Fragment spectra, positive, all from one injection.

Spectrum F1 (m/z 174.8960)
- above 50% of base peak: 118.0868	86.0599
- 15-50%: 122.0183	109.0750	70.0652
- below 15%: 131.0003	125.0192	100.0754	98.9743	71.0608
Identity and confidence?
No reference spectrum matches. No formula scored well. Retention time: 143 s.

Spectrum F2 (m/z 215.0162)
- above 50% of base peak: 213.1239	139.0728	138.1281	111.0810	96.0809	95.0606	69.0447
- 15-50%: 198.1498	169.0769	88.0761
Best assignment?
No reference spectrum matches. No formula scored well. Retention time: 155 s.

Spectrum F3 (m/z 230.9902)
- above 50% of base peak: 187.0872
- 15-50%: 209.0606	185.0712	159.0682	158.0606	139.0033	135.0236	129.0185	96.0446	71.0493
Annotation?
Ion formula C6H8KO7+; adduct and structure open. Another ion of the same compound would help confirm this. Some main peaks are unassigned, so the spectrum may be mixed. Retention time: 152 s.

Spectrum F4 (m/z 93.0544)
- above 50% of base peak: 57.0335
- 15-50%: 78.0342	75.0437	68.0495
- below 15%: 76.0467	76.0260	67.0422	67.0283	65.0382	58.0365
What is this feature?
Tentatively Glycerol, OCC(O)CO (C3H8O3, [M+H]+). Likely class: Organooxygen compounds. Estimated probability 0.59. Retention time: 147 s.
Ranked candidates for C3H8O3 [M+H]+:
Glycerol, OCC(O)CO: 59%
propane-1,1,2-triol, CC(O)C(O)O: 7%
propane-1,2,2-triol, CC(O)(O)CO: 4%
other: 30%
Fragment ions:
75.0437 = C3H7O2+
57.0335 = C3H5O+

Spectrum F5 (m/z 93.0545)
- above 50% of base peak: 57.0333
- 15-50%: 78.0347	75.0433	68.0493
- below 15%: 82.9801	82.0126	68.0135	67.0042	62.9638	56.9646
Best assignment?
Tentatively Glycerol, OCC(O)CO (C3H8O3, [M+H]+). A better scan would help confirm this. Estimated probability 0.64. Retention time: 146 s.
Ranked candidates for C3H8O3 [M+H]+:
Glycerol, OCC(O)CO: 64%
propane-1,1,2-triol, CC(O)C(O)O: 5%
other: 31%
Fragment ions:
75.0433 = C3H7O2+
57.0333 = C3H5O+

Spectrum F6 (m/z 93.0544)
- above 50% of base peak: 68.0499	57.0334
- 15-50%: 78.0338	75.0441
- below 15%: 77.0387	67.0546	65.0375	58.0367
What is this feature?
Tentatively Glycerol, OCC(O)CO (C3H8O3, [M+H]+). Likely class: Organooxygen compounds. Estimated probability 0.68. Retention time: 150 s.
Ranked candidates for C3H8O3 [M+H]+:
Glycerol, OCC(O)CO: 68%
propane-1,1,2-triol, CC(O)C(O)O: 7%
other: 25%
Fragment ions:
75.0441 = C3H7O2+
57.0334 = C3H5O+

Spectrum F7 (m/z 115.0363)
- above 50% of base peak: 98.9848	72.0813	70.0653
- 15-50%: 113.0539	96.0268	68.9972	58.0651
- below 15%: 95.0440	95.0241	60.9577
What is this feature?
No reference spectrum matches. No formula scored well. Retention time: 151 s.

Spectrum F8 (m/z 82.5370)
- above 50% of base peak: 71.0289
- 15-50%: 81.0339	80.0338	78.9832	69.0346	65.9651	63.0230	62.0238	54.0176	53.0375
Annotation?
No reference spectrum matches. No formula scored well. Retention time: 124 s.

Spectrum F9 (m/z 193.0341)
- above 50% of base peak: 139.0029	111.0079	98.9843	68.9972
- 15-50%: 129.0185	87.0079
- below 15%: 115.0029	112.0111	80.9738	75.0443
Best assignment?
Ion formula C6H9O7+; adduct and structure open. Likely class: Carboxylic acids and derivatives. Estimated probability 1.00. Retention time: 155 s.
Fragment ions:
129.0185 = C5H5O4+
115.0029 = C4H3O4+
111.0079 = C5H3O3+
87.0079 = C3H3O3+
68.9972 = C3HO2+

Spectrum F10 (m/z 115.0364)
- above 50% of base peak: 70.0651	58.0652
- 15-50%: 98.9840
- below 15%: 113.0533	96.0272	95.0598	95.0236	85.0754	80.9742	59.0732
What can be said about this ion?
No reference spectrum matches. No formula scored well. Retention time: 146 s.

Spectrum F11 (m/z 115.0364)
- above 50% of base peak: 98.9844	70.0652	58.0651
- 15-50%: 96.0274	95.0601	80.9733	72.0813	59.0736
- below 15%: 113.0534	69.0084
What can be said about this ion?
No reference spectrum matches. No formula scored well. By mass alone: 69.0084 C2HN2O+. Retention time: 148 s.

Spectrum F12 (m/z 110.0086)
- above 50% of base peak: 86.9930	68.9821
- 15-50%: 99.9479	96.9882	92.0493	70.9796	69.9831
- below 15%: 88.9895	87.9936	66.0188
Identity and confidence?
Probably not a sample metabolite as such: magnesium adduct ion, MgC3H4NO2+. A better scan would help confirm this. Estimated probability 0.72. Retention time: 121 s.

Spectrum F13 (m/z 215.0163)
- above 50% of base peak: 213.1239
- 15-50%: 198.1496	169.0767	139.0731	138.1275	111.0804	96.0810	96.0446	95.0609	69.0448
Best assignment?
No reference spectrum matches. No formula scored well. Retention time: 153 s.

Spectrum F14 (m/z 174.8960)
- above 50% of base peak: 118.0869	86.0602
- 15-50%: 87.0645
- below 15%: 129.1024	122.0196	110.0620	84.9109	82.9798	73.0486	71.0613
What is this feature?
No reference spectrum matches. No formula scored well. Retention time: 142 s.

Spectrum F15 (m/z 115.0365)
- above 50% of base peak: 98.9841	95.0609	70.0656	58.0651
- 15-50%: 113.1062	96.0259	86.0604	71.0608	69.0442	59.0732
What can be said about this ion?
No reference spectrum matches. No formula scored well. By mass alone: 69.0442 C3H5N2+. Retention time: 144 s.

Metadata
Instrument: maXis
Preparation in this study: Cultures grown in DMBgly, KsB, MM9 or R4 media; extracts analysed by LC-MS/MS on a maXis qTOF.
Run details: medium: DMBgly; run type: medium control
Project: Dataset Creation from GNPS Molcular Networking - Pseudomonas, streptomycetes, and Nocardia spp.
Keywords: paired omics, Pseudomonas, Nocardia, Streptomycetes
